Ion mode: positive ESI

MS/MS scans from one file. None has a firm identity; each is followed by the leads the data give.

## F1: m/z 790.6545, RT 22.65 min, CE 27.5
Strong (above 33% of base peak): 67.0543 [C5H7+] / 81.0698 [C6H9+] / 95.0854 [C7H11+] / 109.1010 [C8H13+] / 467.3734 [C28H51O5+] / 491.3736 [C30H51O5+] / 493.3880 [C30H53O5+]
Medium (8-33%): 57.0702 [C4H9+] / 69.0699 [C5H9+] / 79.0541 [C6H7+] / 83.0855 [C6H11+] / 91.0541 [C7H7+] / 93.0698 [C7H9+] / 107.0853 [C8H11+] / 121.1010 / 135.1166 [C10H15+] / 517.3888 [C32H53O5+] / 601.5197 [C39H69O4+]
-> Ion C48H88NO7+, likely [M+NH4]+ of C48H84O7; structure open. Class: Glycerolipids.

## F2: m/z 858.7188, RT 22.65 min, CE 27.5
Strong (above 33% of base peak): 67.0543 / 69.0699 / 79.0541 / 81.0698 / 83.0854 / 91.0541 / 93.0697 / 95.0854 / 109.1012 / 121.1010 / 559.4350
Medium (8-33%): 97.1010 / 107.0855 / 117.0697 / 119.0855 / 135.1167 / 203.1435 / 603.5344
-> Small ions: 135.1167 C10H15+, 119.0855 C9H11+, 117.0697 C9H9+, 109.1012 C8H13+, 107.0855 C8H11+, 97.1010 C7H13+, 95.0854 C7H11+, 93.0697 C7H9+, 91.0541 C7H7+, 83.0854 C6H11+, 81.0698 C6H9+, 79.0541 C6H7+, 69.0699 C5H9+, 67.0543 C5H7+. Commonly read as 91.0541 (benzyl or tropylium), though other structures fit.

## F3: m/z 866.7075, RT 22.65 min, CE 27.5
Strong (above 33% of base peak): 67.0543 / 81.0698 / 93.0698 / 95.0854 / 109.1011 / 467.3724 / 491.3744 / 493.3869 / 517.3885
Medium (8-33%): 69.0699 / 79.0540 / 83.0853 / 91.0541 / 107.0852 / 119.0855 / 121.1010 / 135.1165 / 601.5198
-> Small ions: 135.1165 C10H15+, 119.0855 C9H11+, 109.1011 C8H13+, 107.0852 C8H11+, 95.0854 C7H11+, 93.0698 C7H9+, 91.0541 C7H7+, 83.0853 C6H11+, 81.0698 C6H9+, 79.0540 C6H7+, 69.0699 C5H9+, 67.0543 C5H7+. Commonly read as 91.0541 (benzyl or tropylium), though other structures fit.

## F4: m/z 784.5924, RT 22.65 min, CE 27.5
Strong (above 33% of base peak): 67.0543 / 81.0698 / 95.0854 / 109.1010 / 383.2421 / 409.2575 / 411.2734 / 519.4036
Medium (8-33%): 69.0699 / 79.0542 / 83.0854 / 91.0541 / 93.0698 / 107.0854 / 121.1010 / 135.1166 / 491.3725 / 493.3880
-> Small ions: 135.1166 C10H15+, 109.1010 C8H13+, 107.0854 C8H11+, 95.0854 C7H11+, 93.0698 C7H9+, 91.0541 C7H7+, 83.0854 C6H11+, 81.0698 C6H9+, 79.0542 C6H7+, 69.0699 C5H9+, 67.0543 C5H7+. Commonly read as 91.0541 (benzyl or tropylium), though other structures fit.

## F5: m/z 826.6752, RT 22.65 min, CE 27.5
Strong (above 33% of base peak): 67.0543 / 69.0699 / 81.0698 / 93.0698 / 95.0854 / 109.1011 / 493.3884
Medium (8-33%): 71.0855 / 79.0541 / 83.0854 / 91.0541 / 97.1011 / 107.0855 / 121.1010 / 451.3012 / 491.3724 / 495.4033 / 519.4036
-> Small ions: 109.1011 C8H13+, 107.0855 C8H11+, 97.1011 C7H13+, 95.0854 C7H11+, 93.0698 C7H9+, 91.0541 C7H7+, 83.0854 C6H11+, 81.0698 C6H9+, 79.0541 C6H7+, 71.0855 C5H11+, 69.0699 C5H9+, 67.0543 C5H7+. Commonly read as 91.0541 (benzyl or tropylium), though other structures fit.

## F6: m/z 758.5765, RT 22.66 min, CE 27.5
Strong (above 33% of base peak): 67.0543 [C5H7+] / 81.0698 [C6H9+] / 95.0854 [C7H11+] / 109.1011 [C8H13+] / 383.2420 [C21H35O6+] / 409.2578 [C23H37O6+] / 467.3728 [C28H51O5+] / 493.3879 [C30H53O5+]
Medium (8-33%): 79.0542 [C6H7+] / 83.0853 [C6H11+] / 91.0540 [C7H7+] / 93.0697 [C7H9+] / 107.0854 [C8H11+] / 119.0854 [C9H11+] / 135.1166 [C10H15+] / 155.1066 [C9H15O2+] / 173.1170 [C9H17O3+] / 494.3922
-> Best ion formula, uncertain: C42H80NO10+.

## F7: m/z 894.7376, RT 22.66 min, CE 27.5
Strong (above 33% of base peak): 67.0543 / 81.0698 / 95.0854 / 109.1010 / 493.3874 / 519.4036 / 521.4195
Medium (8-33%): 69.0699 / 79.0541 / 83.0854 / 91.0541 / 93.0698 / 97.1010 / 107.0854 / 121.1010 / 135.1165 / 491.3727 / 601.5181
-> Small ions: 135.1165 C10H15+, 109.1010 C8H13+, 107.0854 C8H11+, 97.1010 C7H13+, 95.0854 C7H11+, 93.0698 C7H9+, 91.0541 C7H7+, 83.0854 C6H11+, 81.0698 C6H9+, 79.0541 C6H7+, 69.0699 C5H9+, 67.0543 C5H7+.

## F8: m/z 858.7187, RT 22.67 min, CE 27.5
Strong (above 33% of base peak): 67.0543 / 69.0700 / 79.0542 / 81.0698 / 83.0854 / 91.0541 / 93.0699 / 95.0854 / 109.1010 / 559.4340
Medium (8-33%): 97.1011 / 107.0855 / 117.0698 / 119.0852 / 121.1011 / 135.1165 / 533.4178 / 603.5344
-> Small ions: 135.1165 C10H15+, 119.0852 C9H11+, 117.0698 C9H9+, 109.1010 C8H13+, 107.0855 C8H11+, 97.1011 C7H13+, 95.0854 C7H11+, 93.0699 C7H9+, 91.0541 C7H7+, 83.0854 C6H11+, 81.0698 C6H9+, 79.0542 C6H7+, 69.0700 C5H9+, 67.0543 C5H7+. Commonly read as 91.0541 (benzyl or tropylium), though other structures fit.

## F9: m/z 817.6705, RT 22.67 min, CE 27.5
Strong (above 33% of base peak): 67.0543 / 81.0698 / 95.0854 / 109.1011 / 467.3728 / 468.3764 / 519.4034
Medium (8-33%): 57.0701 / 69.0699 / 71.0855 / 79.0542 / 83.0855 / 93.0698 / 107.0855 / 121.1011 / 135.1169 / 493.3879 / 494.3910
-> Small ions: 135.1169 C10H15+, 109.1011 C8H13+, 107.0855 C8H11+, 95.0854 C7H11+, 93.0698 C7H9+, 83.0855 C6H11+, 81.0698 C6H9+, 79.0542 C6H7+, 71.0855 C5H11+, 69.0699 C5H9+, 67.0543 C5H7+, 57.0701 C4H9+.

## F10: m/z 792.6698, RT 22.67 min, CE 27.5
Strong (above 33% of base peak): 67.0543 [C5H7+] / 81.0698 [C6H9+] / 95.0854 [C7H11+] / 109.1010 [C8H13+] / 491.3727 [C30H51O5+] / 493.3876 [C30H53O5+] / 495.4036 [C30H55O5+] / 519.4036 [C32H55O5+]
Medium (8-33%): 57.0701 [C4H9+] / 69.0699 [C5H9+] / 71.0855 [C5H11+] / 83.0854 [C6H11+] / 93.0698 [C7H9+] / 97.1011 [C7H13+] / 107.0854 [C8H11+] / 121.1011 / 135.1167 [C10H15+] / 577.5175 [C37H69O4+]
-> Best ion formula, uncertain: C48H90NO7+.

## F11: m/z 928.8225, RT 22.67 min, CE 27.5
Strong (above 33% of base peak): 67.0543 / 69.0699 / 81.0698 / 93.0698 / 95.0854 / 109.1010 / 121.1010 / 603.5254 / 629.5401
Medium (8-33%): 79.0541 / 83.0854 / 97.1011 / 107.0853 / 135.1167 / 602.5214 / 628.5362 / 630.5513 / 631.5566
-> Small ions: 135.1167 C10H15+, 109.1010 C8H13+, 107.0853 C8H11+, 97.1011 C7H13+, 95.0854 C7H11+, 93.0698 C7H9+, 83.0854 C6H11+, 81.0698 C6H9+, 79.0541 C6H7+, 69.0699 C5H9+, 67.0543 C5H7+.

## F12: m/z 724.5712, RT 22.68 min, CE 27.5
Strong (above 33% of base peak): 67.0543 [C5H7+] / 81.0698 [C6H9+] / 95.0854 [C7H11+] / 109.1010 [C8H13+] / 423.2695 / 495.4033 [C30H55O5+]
Medium (8-33%): 57.0701 [C4H9+] / 69.0699 [C5H9+] / 71.0855 [C5H11+] / 83.0853 [C6H11+] / 85.0283 [C4H5O2+] / 93.0698 [C7H9+] / 97.1011 [C7H13+] / 107.0854 [C8H11+] / 195.1379 [C12H19O2+] / 425.3247 [C25H45O5+] / 467.3725 [C28H51O5+] / 535.4357 [C33H59O5+]
-> Best ion formula, uncertain: C42H78NO8+.

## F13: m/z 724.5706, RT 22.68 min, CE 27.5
Strong (above 33% of base peak): 67.0543 [C5H7+] / 81.0698 [C6H9+] / 95.0854 [C7H11+] / 109.1011 [C8H13+] / 383.2422 [C21H35O6+]
Medium (8-33%): 83.0854 [C6H11+] / 93.0698 [C7H9+] / 97.1010 [C7H13+] / 107.0854 [C8H11+] / 125.0961 [C8H13O+] / 155.1065 [C9H15O2+] / 173.1172 [C9H17O3+] / 399.2373 [C21H35O7+] / 423.2710 / 451.3017 / 451.3458 / 495.4015 / 507.4037 [C31H55O5+]
-> Best ion formula, uncertain: C42H78NO8+.

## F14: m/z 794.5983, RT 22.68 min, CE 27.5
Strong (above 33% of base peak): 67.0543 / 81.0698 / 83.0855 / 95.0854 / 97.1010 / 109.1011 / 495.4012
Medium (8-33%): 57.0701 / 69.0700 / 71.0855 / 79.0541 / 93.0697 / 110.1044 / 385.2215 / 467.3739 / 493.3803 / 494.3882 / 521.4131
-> Small ions: 109.1011 C8H13+, 97.1010 C7H13+, 95.0854 C7H11+, 93.0697 C7H9+, 83.0855 C6H11+, 81.0698 C6H9+, 79.0541 C6H7+, 71.0855 C5H11+, 69.0700 C5H9+, 67.0543 C5H7+, 57.0701 C4H9+.

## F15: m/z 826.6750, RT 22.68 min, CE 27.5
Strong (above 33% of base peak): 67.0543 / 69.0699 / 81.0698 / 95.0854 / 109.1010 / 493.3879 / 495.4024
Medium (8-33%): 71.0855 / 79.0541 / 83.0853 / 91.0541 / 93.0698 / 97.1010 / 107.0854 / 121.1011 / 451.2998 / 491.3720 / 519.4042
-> Small ions: 109.1010 C8H13+, 107.0854 C8H11+, 97.1010 C7H13+, 95.0854 C7H11+, 93.0698 C7H9+, 91.0541 C7H7+, 83.0853 C6H11+, 81.0698 C6H9+, 79.0541 C6H7+, 71.0855 C5H11+, 69.0699 C5H9+, 67.0543 C5H7+. Commonly read as 91.0541 (benzyl or tropylium), though other structures fit.

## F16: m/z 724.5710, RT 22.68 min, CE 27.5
Strong (above 33% of base peak): 67.0543 [C5H7+] / 81.0698 [C6H9+] / 95.0854 [C7H11+] / 109.1010 [C8H13+] / 423.2648 / 425.3253 [C25H45O5+] / 495.4026 [C30H55O5+]
Medium (8-33%): 57.0701 [C4H9+] / 69.0700 [C5H9+] / 71.0855 [C5H11+] / 79.0541 [C6H7+] / 83.0854 [C6H11+] / 85.0283 [C4H5O2+] / 93.0698 [C7H9+] / 97.1010 [C7H13+] / 107.0854 [C8H11+] / 451.3399 [C27H47O5+] / 535.4335 [C33H59O5+]
-> Best ion formula, uncertain: C42H78NO8+.

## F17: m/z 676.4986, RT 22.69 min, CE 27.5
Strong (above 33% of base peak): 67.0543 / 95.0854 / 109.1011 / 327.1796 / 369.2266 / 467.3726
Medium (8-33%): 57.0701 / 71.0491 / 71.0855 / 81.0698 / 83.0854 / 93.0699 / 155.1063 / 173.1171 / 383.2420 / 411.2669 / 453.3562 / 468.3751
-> Small ions: 173.1171 C9H17O3+, 155.1063 C9H15O2+, 109.1011 C8H13+, 95.0854 C7H11+, 93.0699 C7H9+, 83.0854 C6H11+, 81.0698 C6H9+, 71.0855 C5H11+, 71.0491 C4H7O+, 67.0543 C5H7+, 57.0701 C4H9+.

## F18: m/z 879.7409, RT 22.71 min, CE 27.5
Strong (above 33% of base peak): 67.0543 [C5H7+] / 79.0542 [C6H7+] / 81.0698 [C6H9+] / 83.0854 [C6H11+] / 93.0697 [C7H9+] / 95.0853 [C7H11+] / 109.1011 [C8H13+]
Medium (8-33%): 69.0698 [C5H9+] / 71.0855 [C5H11+] / 85.1011 [C6H13+] / 91.0540 [C7H7+] / 97.1012 [C7H13+] / 105.0698 [C8H9+] / 107.0854 [C8H11+] / 119.0854 [C9H11+] / 121.1011 / 123.1166 / 147.1172 [C11H15+]
-> Ion C55H100NaO6+, likely [M+Na]+ of C55H100O6; structure open. Class: Glycerolipids.

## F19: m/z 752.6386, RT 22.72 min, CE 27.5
Strong (above 33% of base peak): 67.0543 [C5H7+] / 81.0698 [C6H9+] / 95.0854 [C7H11+] / 109.1010 [C8H13+] / 453.3565 [C27H49O5+] / 479.3723 [C29H51O5+]
Medium (8-33%): 55.0545 [C4H7+] / 57.0701 [C4H9+] / 69.0699 [C5H9+] / 71.0856 [C5H11+] / 83.0854 [C6H11+] / 93.0698 [C7H9+] / 97.1010 [C7H13+] / 121.1009 / 467.3719 [C28H51O5+] / 493.3857 / 551.5022 [C35H67O4+] / 563.5031 [C36H67O4+]
-> Best ion formula, uncertain: C45H86NO7+.

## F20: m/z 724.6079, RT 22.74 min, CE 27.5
Strong (above 33% of base peak): 67.0543 [C5H7+] / 81.0698 [C6H9+] / 83.0855 [C6H11+] / 95.0855 [C7H11+] / 109.1011 [C8H13+] / 423.2703 / 423.3110 [C25H43O5+] / 425.3258 [C25H45O5+] / 451.3465 / 495.4038 [C30H55O5+]
Medium (8-33%): 57.0701 [C4H9+] / 69.0699 [C5H9+] / 71.0855 [C5H11+] / 79.0541 [C6H7+] / 85.0283 [C4H5O2+] / 93.0697 [C7H9+] / 97.1011 [C7H13+] / 605.5524 [C42H71NO+•]
-> Best ion formula, uncertain: C43H82NO7+.

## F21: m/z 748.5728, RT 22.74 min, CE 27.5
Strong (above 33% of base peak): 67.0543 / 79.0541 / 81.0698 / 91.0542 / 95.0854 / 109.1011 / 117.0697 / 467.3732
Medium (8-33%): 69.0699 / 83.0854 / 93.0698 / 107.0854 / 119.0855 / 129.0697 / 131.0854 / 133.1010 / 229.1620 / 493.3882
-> Formula candidates: C44H78NO8+ 0.51. Top candidate: [M+H]+ of C44H77NO8. Assuming C44H78NO8+: assigned ions: 493.3882 C30H53O5+, 467.3732 C28H51O5+, 133.1010 C10H13+, 131.0854 C10H11+, 129.0697 C10H9+, 119.0855 C9H11+, 117.0697 C9H9+, 109.1011 C8H13+, 107.0854 C8H11+, 95.0854 C7H11+, 93.0698 C7H9+, 91.0542 C7H7+, 83.0854 C6H11+, 81.0698 C6H9+, 79.0541 C6H7+, 69.0699 C5H9+, 67.0543 C5H7+.

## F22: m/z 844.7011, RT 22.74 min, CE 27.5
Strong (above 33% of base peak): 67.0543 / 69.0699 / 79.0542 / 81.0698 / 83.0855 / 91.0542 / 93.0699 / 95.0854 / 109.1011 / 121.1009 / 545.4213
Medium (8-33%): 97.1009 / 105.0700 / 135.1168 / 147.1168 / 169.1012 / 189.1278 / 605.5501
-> Small ions: 169.1012 C13H13+, 147.1168 C11H15+, 135.1168 C10H15+, 109.1011 C8H13+, 105.0700 C8H9+, 97.1009 C7H13+, 95.0854 C7H11+, 93.0699 C7H9+, 91.0542 C7H7+, 83.0855 C6H11+, 81.0698 C6H9+, 79.0542 C6H7+, 69.0699 C5H9+, 67.0543 C5H7+. Commonly read as 91.0542 (benzyl or tropylium), though other structures fit.

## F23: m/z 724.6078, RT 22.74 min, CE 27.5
Strong (above 33% of base peak): 57.0701 [C4H9+] / 67.0543 [C5H7+] / 81.0698 [C6H9+] / 85.0283 [C4H5O2+] / 95.0854 [C7H11+] / 109.1011 [C8H13+] / 423.2723 / 423.3131 / 425.3261 [C25H45O5+] / 495.4044 [C30H55O5+]
Medium (8-33%): 55.0545 [C4H7+] / 69.0698 [C5H9+] / 71.0854 [C5H11+] / 83.0853 [C6H11+] / 93.0698 [C7H9+] / 97.1011 [C7H13+] / 451.3518 / 535.4346 [C33H59O5+]
-> Tentatively CCCCCC=CCC=CCCCCCCCC(=O)OCC(CO)COC(=O)CCC(=O)OC(CCCCCCCC)CCCCCCCC or a related isomer (C43H78O7, [M+NH4]+).

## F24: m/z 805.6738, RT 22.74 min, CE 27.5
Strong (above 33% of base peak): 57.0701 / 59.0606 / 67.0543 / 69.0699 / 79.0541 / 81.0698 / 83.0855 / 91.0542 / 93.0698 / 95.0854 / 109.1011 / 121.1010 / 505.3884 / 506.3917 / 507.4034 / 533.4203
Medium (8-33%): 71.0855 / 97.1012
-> Small ions: 109.1011 C8H13+, 97.1012 C7H13+, 95.0854 C7H11+, 93.0698 C7H9+, 91.0542 C7H7+, 83.0855 C6H11+, 81.0698 C6H9+, 79.0541 C6H7+, 71.0855 C5H11+, 69.0699 C5H9+, 67.0543 C5H7+, 59.0606 C2H7N2+, 57.0701 C4H9+. Commonly read as 91.0542 (benzyl or tropylium), though other structures fit.

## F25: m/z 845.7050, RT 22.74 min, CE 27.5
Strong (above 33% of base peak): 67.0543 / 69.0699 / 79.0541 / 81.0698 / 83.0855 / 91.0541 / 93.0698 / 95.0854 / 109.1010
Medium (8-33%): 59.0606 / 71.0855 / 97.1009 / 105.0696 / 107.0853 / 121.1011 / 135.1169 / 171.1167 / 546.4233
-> Small ions: 171.1167 C13H15+, 135.1169 C10H15+, 109.1010 C8H13+, 107.0853 C8H11+, 105.0696 C8H9+, 97.1009 C7H13+, 95.0854 C7H11+, 93.0698 C7H9+, 91.0541 C7H7+, 83.0855 C6H11+, 81.0698 C6H9+, 79.0541 C6H7+, 71.0855 C5H11+, 69.0699 C5H9+, 67.0543 C5H7+, 59.0606 C2H7N2+. Commonly read as 91.0541 (benzyl or tropylium), though other structures fit.
